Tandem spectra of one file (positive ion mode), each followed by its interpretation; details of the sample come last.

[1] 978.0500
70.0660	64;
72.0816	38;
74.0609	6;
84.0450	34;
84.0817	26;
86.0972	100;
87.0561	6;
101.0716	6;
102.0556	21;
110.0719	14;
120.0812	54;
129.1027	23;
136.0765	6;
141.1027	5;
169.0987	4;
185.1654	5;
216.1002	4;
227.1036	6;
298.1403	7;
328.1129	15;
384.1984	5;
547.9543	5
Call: Small ions: 120.0812 C8H10N+, 102.0556 C4H8NO2+, 101.0716 C4H9N2O+, 87.0561 C3H7N2O+, 86.0972 C5H12N+, 84.0817 C5H10N+, 84.0450 C4H6NO+, 74.0609 C3H8NO+, 72.0816 C4H10N+, 70.0660 C4H8N+. Possible markers: 120.0812 (phenylalanine immonium), 86.0972 (leucine or isoleucine immonium), 84.0817 (lysine or pipecolate immonium). Retention 8.8 min.

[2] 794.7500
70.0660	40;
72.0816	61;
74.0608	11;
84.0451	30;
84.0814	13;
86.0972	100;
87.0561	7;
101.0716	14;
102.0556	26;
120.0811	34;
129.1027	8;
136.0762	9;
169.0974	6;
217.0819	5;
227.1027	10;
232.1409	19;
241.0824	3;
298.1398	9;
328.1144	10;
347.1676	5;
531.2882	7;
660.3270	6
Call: Small ions: 120.0811 C8H10N+, 102.0556 C4H8NO2+, 101.0716 C4H9N2O+, 87.0561 C3H7N2O+, 86.0972 C5H12N+, 84.0814 C5H10N+, 84.0451 C4H6NO+, 74.0608 C3H8NO+, 72.0816 C4H10N+, 70.0660 C4H8N+. Possible markers: 120.0811 (phenylalanine immonium), 86.0972 (leucine or isoleucine immonium), 84.0451 (glutamate or glutamine fragment). Retention 8.7 min.

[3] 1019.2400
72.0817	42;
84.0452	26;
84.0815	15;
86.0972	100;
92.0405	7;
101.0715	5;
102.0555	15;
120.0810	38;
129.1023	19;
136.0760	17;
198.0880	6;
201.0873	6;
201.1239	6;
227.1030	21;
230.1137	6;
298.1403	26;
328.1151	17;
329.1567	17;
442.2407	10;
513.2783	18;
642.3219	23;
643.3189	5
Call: Small ions: 120.0810 C8H10N+, 102.0555 C4H8NO2+, 101.0715 C4H9N2O+, 86.0972 C5H12N+, 84.0815 C5H10N+, 84.0452 C4H6NO+, 72.0817 C4H10N+. Possible markers: 120.0810 (phenylalanine immonium), 86.0972 (leucine or isoleucine immonium), 84.0452 (glutamate or glutamine fragment). Retention 8.8 min.

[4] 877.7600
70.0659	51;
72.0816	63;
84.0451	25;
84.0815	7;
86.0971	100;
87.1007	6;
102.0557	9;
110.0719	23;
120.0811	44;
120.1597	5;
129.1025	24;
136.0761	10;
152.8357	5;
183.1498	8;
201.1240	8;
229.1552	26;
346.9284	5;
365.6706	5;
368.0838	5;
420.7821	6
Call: Small ions: 120.0811 C8H10N+, 102.0557 C4H8NO2+, 86.0971 C5H12N+, 84.0815 C5H10N+, 84.0451 C4H6NO+, 72.0816 C4H10N+, 70.0659 C4H8N+. Possible markers: 120.0811 (phenylalanine immonium), 86.0971 (leucine or isoleucine immonium), 84.0451 (glutamate or glutamine fragment). Retention 8.9 min.

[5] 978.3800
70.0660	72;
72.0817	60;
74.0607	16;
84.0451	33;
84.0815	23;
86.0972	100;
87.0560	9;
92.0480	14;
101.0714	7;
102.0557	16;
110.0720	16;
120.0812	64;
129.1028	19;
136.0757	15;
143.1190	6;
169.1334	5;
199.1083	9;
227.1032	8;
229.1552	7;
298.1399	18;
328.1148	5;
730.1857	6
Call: Small ions: 120.0812 C8H10N+, 102.0557 C4H8NO2+, 101.0714 C4H9N2O+, 87.0560 C3H7N2O+, 86.0972 C5H12N+, 84.0815 C5H10N+, 84.0451 C4H6NO+, 74.0607 C3H8NO+, 72.0817 C4H10N+, 70.0660 C4H8N+. Possible markers: 120.0812 (phenylalanine immonium), 86.0972 (leucine or isoleucine immonium), 84.0815 (lysine or pipecolate immonium). Retention 8.8 min.

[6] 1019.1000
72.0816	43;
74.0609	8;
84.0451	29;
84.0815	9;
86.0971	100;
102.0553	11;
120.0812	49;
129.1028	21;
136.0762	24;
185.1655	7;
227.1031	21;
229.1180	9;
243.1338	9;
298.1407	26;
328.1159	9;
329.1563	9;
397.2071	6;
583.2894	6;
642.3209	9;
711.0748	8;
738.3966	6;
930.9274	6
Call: Small ions: 120.0812 C8H10N+, 102.0553 C4H8NO2+, 86.0971 C5H12N+, 84.0815 C5H10N+, 84.0451 C4H6NO+, 74.0609 C3H8NO+, 72.0816 C4H10N+. Possible markers: 120.0812 (phenylalanine immonium), 86.0971 (leucine or isoleucine immonium), 84.0451 (glutamate or glutamine fragment). Retention 8.8 min.

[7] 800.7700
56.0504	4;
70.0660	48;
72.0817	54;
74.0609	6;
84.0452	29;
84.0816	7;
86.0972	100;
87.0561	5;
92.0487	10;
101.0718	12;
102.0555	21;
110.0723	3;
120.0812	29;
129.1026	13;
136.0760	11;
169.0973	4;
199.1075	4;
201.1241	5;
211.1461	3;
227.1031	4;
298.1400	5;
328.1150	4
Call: Small ions: 120.0812 C8H10N+, 102.0555 C4H8NO2+, 101.0718 C4H9N2O+, 86.0972 C5H12N+, 84.0816 C5H10N+, 84.0452 C4H6NO+, 74.0609 C3H8NO+, 72.0817 C4H10N+, 70.0660 C4H8N+. Possible markers: 120.0812 (phenylalanine immonium), 86.0972 (leucine or isoleucine immonium), 84.0452 (glutamate or glutamine fragment). Retention 8.8 min.

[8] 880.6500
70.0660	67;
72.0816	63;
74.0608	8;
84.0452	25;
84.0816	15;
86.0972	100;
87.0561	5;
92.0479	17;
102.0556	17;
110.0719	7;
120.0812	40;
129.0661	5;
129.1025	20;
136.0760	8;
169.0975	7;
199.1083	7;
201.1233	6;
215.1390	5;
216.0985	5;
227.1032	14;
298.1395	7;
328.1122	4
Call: Small ions: 120.0812 C8H10N+, 102.0556 C4H8NO2+, 86.0972 C5H12N+, 84.0816 C5H10N+, 84.0452 C4H6NO+, 74.0608 C3H8NO+, 72.0816 C4H10N+, 70.0660 C4H8N+. Possible markers: 120.0812 (phenylalanine immonium), 86.0972 (leucine or isoleucine immonium), 84.0816 (lysine or pipecolate immonium). Retention 8.8 min.

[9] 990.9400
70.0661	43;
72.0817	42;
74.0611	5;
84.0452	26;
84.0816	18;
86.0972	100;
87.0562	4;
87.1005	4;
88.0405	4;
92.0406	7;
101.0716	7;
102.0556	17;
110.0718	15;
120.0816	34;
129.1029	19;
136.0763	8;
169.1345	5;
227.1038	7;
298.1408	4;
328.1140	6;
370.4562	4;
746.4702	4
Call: Small ions: 120.0816 C8H10N+, 102.0556 C4H8NO2+, 101.0716 C4H9N2O+, 86.0972 C5H12N+, 84.0816 C5H10N+, 84.0452 C4H6NO+, 74.0611 C3H8NO+, 72.0817 C4H10N+, 70.0661 C4H8N+. Possible markers: 120.0816 (phenylalanine immonium), 86.0972 (leucine or isoleucine immonium), 84.0816 (lysine or pipecolate immonium). Retention 8.9 min.

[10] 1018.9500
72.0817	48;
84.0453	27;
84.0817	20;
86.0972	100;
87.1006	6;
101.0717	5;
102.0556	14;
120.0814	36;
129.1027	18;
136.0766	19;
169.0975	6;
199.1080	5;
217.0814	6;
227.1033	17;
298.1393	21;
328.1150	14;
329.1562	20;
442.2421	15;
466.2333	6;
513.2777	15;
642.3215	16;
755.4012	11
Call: Small ions: 120.0814 C8H10N+, 102.0556 C4H8NO2+, 101.0717 C4H9N2O+, 86.0972 C5H12N+, 84.0817 C5H10N+, 84.0453 C4H6NO+, 72.0817 C4H10N+. Possible markers: 120.0814 (phenylalanine immonium), 86.0972 (leucine or isoleucine immonium), 84.0817 (lysine or pipecolate immonium). Retention 8.8 min.

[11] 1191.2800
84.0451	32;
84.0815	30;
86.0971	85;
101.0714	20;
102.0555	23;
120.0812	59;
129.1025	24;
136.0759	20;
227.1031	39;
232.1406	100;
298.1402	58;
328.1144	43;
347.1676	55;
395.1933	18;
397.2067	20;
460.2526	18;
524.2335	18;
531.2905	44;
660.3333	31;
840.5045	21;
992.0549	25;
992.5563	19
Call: Small ions: 120.0812 C8H10N+, 102.0555 C4H8NO2+, 101.0714 C4H9N2O+, 86.0971 C5H12N+, 84.0815 C5H10N+, 84.0451 C4H6NO+. Possible markers: 120.0812 (phenylalanine immonium), 86.0971 (leucine or isoleucine immonium), 84.0815 (lysine or pipecolate immonium). Retention 8.8 min.

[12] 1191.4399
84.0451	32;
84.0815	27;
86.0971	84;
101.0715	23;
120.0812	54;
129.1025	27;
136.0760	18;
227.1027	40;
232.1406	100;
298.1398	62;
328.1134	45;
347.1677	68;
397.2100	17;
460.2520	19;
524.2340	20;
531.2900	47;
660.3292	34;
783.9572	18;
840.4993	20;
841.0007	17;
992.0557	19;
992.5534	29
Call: Small ions: 120.0812 C8H10N+, 101.0715 C4H9N2O+, 86.0971 C5H12N+, 84.0815 C5H10N+, 84.0451 C4H6NO+. Possible markers: 120.0812 (phenylalanine immonium), 86.0971 (leucine or isoleucine immonium), 84.0815 (lysine or pipecolate immonium). Retention 8.8 min.

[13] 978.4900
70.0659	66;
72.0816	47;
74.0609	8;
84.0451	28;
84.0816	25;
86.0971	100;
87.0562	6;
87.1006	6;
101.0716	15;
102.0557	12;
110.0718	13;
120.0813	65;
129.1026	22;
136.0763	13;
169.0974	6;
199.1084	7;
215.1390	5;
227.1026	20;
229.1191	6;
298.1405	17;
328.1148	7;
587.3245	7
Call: Small ions: 120.0813 C8H10N+, 102.0557 C4H8NO2+, 101.0716 C4H9N2O+, 87.0562 C3H7N2O+, 86.0971 C5H12N+, 84.0816 C5H10N+, 84.0451 C4H6NO+, 74.0609 C3H8NO+, 72.0816 C4H10N+, 70.0659 C4H8N+. Possible markers: 120.0813 (phenylalanine immonium), 86.0971 (leucine or isoleucine immonium), 84.0816 (lysine or pipecolate immonium). Retention 8.7 min.

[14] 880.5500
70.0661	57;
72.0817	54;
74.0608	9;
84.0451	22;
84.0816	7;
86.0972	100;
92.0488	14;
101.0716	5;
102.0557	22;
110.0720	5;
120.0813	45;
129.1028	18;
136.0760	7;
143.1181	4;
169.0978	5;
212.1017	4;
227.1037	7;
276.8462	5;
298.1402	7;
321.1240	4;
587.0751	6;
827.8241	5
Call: Small ions: 120.0813 C8H10N+, 102.0557 C4H8NO2+, 86.0972 C5H12N+, 84.0816 C5H10N+, 84.0451 C4H6NO+, 74.0608 C3H8NO+, 72.0817 C4H10N+, 70.0661 C4H8N+. Possible markers: 120.0813 (phenylalanine immonium), 86.0972 (leucine or isoleucine immonium), 84.0451 (glutamate or glutamine fragment). Retention 8.9 min.

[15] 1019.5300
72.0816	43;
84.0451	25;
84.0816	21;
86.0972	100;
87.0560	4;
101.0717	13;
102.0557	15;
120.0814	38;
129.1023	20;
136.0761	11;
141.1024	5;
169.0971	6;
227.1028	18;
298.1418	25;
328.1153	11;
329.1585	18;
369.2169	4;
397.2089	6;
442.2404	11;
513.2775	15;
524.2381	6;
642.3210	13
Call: Small ions: 120.0814 C8H10N+, 102.0557 C4H8NO2+, 101.0717 C4H9N2O+, 86.0972 C5H12N+, 84.0816 C5H10N+, 84.0451 C4H6NO+, 72.0816 C4H10N+. Possible markers: 120.0814 (phenylalanine immonium), 86.0972 (leucine or isoleucine immonium), 84.0816 (lysine or pipecolate immonium). Retention 8.8 min.

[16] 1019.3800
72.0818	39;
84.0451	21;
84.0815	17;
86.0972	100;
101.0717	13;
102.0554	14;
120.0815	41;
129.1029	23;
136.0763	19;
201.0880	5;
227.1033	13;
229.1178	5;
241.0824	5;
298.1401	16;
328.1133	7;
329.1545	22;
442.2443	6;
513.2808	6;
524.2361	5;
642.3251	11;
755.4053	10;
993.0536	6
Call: Small ions: 120.0815 C8H10N+, 102.0554 C4H8NO2+, 101.0717 C4H9N2O+, 86.0972 C5H12N+, 84.0815 C5H10N+, 84.0451 C4H6NO+, 72.0818 C4H10N+. Possible markers: 120.0815 (phenylalanine immonium), 86.0972 (leucine or isoleucine immonium), 84.0815 (lysine or pipecolate immonium). Retention 8.8 min.

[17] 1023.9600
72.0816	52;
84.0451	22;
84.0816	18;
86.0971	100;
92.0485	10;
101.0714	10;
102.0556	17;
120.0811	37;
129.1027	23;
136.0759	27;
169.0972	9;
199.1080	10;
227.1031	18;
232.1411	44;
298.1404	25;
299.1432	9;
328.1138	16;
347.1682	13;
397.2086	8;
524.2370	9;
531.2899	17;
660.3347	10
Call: Small ions: 120.0811 C8H10N+, 102.0556 C4H8NO2+, 101.0714 C4H9N2O+, 86.0971 C5H12N+, 84.0816 C5H10N+, 84.0451 C4H6NO+, 72.0816 C4H10N+. Possible markers: 120.0811 (phenylalanine immonium), 86.0971 (leucine or isoleucine immonium), 84.0816 (lysine or pipecolate immonium). Retention 8.8 min.

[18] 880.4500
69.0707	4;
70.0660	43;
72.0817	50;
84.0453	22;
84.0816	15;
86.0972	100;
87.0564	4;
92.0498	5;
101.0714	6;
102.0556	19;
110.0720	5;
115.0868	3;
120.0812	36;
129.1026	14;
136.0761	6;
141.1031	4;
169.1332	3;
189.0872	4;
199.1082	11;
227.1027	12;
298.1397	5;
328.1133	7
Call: Small ions: 120.0812 C8H10N+, 102.0556 C4H8NO2+, 101.0714 C4H9N2O+, 92.0498 C6H6N+, 86.0972 C5H12N+, 84.0816 C5H10N+, 84.0453 C4H6NO+, 72.0817 C4H10N+, 70.0660 C4H8N+. Possible markers: 120.0812 (phenylalanine immonium), 86.0972 (leucine or isoleucine immonium), 84.0453 (glutamate or glutamine fragment). Retention 8.8 min.

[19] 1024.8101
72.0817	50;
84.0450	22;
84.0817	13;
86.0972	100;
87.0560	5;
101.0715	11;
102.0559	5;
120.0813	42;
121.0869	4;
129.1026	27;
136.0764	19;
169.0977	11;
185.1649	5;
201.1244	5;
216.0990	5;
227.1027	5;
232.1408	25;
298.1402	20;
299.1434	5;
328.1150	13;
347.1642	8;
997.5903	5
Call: Small ions: 120.0813 C8H10N+, 101.0715 C4H9N2O+, 86.0972 C5H12N+, 84.0817 C5H10N+, 84.0450 C4H6NO+, 72.0817 C4H10N+. Possible markers: 120.0813 (phenylalanine immonium), 86.0972 (leucine or isoleucine immonium), 84.0450 (glutamate or glutamine fragment). Retention 8.8 min.

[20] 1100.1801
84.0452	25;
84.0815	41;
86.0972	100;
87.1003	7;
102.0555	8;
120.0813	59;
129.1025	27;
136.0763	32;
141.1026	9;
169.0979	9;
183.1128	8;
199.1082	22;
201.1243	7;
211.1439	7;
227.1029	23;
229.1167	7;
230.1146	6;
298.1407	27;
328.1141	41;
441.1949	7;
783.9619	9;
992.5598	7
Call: Small ions: 120.0813 C8H10N+, 102.0555 C4H8NO2+, 86.0972 C5H12N+, 84.0815 C5H10N+, 84.0452 C4H6NO+. Possible markers: 120.0813 (phenylalanine immonium), 86.0972 (leucine or isoleucine immonium), 84.0815 (lysine or pipecolate immonium). Retention 8.7 min.

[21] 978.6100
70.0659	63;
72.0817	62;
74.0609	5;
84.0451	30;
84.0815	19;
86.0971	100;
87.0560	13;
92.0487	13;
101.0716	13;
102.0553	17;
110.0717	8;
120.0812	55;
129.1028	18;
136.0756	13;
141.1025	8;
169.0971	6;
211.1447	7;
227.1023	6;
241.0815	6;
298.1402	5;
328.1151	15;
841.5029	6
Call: Small ions: 120.0812 C8H10N+, 102.0553 C4H8NO2+, 101.0716 C4H9N2O+, 87.0560 C3H7N2O+, 86.0971 C5H12N+, 84.0815 C5H10N+, 84.0451 C4H6NO+, 74.0609 C3H8NO+, 72.0817 C4H10N+, 70.0659 C4H8N+. Possible markers: 120.0812 (phenylalanine immonium), 86.0971 (leucine or isoleucine immonium), 84.0815 (lysine or pipecolate immonium). Retention 8.7 min.

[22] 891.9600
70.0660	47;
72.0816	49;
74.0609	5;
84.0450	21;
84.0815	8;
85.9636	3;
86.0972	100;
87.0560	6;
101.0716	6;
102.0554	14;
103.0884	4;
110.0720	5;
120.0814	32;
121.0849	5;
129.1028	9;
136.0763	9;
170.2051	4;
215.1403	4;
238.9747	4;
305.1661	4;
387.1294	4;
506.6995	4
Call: Small ions: 120.0814 C8H10N+, 102.0554 C4H8NO2+, 101.0716 C4H9N2O+, 87.0560 C3H7N2O+, 86.0972 C5H12N+, 84.0815 C5H10N+, 84.0450 C4H6NO+, 72.0816 C4H10N+, 70.0660 C4H8N+. Possible markers: 120.0814 (phenylalanine immonium), 86.0972 (leucine or isoleucine immonium), 84.0450 (glutamate or glutamine fragment). Retention 8.8 min.

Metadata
Species: Nostoc punctiforme
Acquired on: Q Exactive
Preparation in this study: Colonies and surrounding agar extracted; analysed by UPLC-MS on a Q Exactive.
Extract: colony and surrounding agar
Strain: ATCC 29133 (PCC 73102)
Genotype: pks2 knockout
Study: Nostoc punctiforme ATCC 29133
